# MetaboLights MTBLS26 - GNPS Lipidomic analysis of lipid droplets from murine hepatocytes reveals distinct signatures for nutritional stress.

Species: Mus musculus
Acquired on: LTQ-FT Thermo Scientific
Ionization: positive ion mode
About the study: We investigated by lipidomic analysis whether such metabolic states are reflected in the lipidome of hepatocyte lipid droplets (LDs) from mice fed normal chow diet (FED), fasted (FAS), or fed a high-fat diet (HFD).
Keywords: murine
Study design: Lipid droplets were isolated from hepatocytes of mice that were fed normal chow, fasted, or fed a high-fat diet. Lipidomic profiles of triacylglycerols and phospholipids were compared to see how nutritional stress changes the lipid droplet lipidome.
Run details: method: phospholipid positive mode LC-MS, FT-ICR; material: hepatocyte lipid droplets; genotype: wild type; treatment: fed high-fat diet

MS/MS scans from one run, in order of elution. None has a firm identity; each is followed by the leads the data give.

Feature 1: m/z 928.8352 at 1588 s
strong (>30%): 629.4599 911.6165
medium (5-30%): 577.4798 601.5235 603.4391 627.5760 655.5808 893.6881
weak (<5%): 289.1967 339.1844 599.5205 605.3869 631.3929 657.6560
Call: Best ion formula, uncertain: C59H110NO6+. Some main peaks are unassigned, so the spectrum may be mixed.

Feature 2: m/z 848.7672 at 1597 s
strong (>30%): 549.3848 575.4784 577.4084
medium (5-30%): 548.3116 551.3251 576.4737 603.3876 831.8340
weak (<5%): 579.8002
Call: Best ion formula, uncertain: C53H102NO6+. A better scan would help confirm this. Some main peaks are unassigned, so the spectrum may be mixed.

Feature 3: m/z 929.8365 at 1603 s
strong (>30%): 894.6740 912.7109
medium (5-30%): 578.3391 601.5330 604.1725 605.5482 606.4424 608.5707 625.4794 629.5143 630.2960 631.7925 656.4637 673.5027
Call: Best ion formula, uncertain: C59H110NO6+. What was isolated is the M+1 isotope of that ion.

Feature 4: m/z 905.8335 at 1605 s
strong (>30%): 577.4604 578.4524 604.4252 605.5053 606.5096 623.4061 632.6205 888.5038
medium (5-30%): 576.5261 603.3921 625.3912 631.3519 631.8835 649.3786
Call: Best ion formula, uncertain: C56H109N2O6+. This ion alone may not settle the call.
Peak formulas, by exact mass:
  606.5096 C37H68NO5+

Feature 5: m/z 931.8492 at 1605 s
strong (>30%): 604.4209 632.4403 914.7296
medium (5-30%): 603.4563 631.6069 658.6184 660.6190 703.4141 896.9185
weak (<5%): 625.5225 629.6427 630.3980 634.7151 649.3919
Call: Best ion formula, uncertain: C59H112NO6+. What was isolated is the M+1 isotope of that ion.

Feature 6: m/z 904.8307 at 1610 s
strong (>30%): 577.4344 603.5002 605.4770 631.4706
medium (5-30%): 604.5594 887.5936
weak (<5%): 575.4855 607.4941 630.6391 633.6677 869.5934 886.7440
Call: Ion formula C57H110NO6+; adduct and structure open. A better scan would help confirm this. Some main peaks are unassigned, so the spectrum may be mixed.

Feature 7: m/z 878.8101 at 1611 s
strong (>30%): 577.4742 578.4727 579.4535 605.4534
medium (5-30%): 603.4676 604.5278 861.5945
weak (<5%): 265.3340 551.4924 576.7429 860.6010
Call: Best ion formula, uncertain: C55H108NO6+. A better scan would help confirm this. Some main peaks are unassigned, so the spectrum may be mixed.

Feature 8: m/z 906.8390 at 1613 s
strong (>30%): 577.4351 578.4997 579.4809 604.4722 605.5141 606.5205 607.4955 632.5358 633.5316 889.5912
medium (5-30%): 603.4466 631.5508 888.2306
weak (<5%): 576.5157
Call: Best ion formula, uncertain: C57H112NO6+. A better scan would help confirm this. Some main peaks are unassigned, so the spectrum may be mixed.

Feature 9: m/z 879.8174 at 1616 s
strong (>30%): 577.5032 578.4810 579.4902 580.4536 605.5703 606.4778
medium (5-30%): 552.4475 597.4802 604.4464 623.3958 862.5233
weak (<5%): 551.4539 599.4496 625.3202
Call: Best ion formula, uncertain: C55H108NO6+. What was isolated is the M+1 isotope of that ion.

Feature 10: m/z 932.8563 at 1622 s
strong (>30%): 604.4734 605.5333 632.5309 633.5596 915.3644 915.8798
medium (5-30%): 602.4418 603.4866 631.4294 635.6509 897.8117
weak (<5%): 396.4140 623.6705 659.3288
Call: Best ion formula, uncertain: C59H114NO6+. A better scan would help confirm this. Some main peaks are unassigned, so the spectrum may be mixed.

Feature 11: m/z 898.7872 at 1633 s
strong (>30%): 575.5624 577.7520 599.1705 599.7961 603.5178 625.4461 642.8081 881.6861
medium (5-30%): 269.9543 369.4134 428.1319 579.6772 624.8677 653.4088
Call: Best ion formula, uncertain: C55H105NNaO6+. This ion alone may not settle the call. Some main peaks are unassigned, so the spectrum may be mixed.

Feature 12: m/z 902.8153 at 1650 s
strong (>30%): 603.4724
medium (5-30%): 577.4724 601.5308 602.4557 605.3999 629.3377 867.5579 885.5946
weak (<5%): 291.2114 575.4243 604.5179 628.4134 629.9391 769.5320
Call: Best ion formula, uncertain: C57H108NO6+. Some main peaks are unassigned, so the spectrum may be mixed.

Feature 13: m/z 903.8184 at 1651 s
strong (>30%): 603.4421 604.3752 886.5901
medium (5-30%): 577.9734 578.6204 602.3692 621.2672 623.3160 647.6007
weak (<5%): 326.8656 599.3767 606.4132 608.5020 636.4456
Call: Best ion formula, uncertain: C57H108NO6+. What was isolated is the M+1 isotope of that ion.

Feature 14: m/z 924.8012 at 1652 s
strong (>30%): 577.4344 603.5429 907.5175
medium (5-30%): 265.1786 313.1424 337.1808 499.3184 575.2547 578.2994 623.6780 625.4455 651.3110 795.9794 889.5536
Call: Best ion formula, uncertain: C59H106NO6+.
Peak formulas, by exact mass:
  337.1808 C22H25O3+
  313.1424 C19H21O4+
  265.1786 C16H25O3+

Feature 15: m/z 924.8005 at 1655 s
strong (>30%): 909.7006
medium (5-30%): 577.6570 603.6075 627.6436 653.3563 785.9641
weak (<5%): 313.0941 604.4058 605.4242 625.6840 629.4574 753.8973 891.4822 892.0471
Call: Best ion formula, uncertain: C59H106NO6+. Some main peaks are unassigned, so the spectrum may be mixed.

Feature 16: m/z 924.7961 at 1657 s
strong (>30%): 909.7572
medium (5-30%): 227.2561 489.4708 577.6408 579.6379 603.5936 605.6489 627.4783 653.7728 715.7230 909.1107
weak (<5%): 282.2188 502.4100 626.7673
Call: Best ion formula, uncertain: C59H106NO6+. A better scan would help confirm this. Some main peaks are unassigned, so the spectrum may be mixed.

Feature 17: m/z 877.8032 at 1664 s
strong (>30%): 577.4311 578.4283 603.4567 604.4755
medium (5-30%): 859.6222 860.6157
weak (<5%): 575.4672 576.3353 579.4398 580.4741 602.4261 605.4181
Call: Best ion formula, uncertain: C55H106NO6+. What was isolated is the M+1 isotope of that ion.

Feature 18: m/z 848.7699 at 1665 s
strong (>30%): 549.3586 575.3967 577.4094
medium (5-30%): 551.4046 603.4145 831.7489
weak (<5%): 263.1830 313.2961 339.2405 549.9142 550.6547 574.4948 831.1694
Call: Best ion formula, uncertain: C53H102NO6+. Some main peaks are unassigned, so the spectrum may be mixed.

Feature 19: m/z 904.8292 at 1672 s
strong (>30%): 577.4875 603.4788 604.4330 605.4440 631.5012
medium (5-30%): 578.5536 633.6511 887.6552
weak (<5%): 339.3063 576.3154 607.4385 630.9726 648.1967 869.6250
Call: Best ion formula, uncertain: C57H110NO6+. Some main peaks are unassigned, so the spectrum may be mixed.

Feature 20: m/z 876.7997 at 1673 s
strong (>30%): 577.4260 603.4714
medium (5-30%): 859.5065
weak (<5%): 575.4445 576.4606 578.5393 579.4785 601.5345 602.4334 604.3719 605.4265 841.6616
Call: Best ion formula, uncertain: C55H106NO6+. Some main peaks are unassigned, so the spectrum may be mixed.

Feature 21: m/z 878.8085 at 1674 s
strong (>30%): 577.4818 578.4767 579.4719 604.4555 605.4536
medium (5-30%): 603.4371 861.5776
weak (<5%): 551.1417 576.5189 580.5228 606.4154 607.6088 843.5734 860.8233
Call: Best ion formula, uncertain: C55H106NO6+. What was isolated is the M+2 isotope of that ion.

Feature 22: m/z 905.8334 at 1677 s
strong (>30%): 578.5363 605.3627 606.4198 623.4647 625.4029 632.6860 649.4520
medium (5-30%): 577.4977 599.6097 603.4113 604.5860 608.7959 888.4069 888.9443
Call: Best ion formula, uncertain: C57H110NO6+. What was isolated is the M+1 isotope of that ion.

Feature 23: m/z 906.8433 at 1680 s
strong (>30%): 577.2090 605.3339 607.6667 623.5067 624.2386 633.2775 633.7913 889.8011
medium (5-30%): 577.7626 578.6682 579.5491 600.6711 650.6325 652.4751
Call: Best ion formula, uncertain: C57H112NO6+. A better scan would help confirm this.

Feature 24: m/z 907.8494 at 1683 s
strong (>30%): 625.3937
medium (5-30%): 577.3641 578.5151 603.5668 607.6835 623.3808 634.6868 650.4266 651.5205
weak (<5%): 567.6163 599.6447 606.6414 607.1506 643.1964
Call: Best ion formula, uncertain: C57H112NO6+. What was isolated is the M+1 isotope of that ion.

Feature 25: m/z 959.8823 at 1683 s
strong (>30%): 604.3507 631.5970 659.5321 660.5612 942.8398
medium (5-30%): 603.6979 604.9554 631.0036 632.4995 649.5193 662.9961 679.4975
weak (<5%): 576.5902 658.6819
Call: Best ion formula, uncertain: C61H116NO6+. What was isolated is the M+1 isotope of that ion.

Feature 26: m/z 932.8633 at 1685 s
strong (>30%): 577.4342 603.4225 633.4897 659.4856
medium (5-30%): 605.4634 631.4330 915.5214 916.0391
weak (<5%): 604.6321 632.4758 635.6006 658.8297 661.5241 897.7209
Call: Best ion formula, uncertain: C59H114NO6+. Some main peaks are unassigned, so the spectrum may be mixed.

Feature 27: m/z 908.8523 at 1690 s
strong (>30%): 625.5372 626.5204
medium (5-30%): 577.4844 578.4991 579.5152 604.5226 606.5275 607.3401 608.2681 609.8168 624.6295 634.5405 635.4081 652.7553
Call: Best ion formula, uncertain: C57H112NO6+. What was isolated is the M+2 isotope of that ion.

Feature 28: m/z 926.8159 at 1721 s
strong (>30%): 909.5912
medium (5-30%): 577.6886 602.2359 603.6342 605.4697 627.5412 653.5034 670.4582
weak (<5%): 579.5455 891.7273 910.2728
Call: Best ion formula, uncertain: C59H108NO6+. Some main peaks are unassigned, so the spectrum may be mixed.

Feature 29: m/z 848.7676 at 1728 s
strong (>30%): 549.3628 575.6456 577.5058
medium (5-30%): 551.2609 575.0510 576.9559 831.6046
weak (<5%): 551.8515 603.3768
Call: Best ion formula, uncertain: C53H102NO6+. A better scan would help confirm this.
Peak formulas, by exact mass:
  575.6456 C41H83+
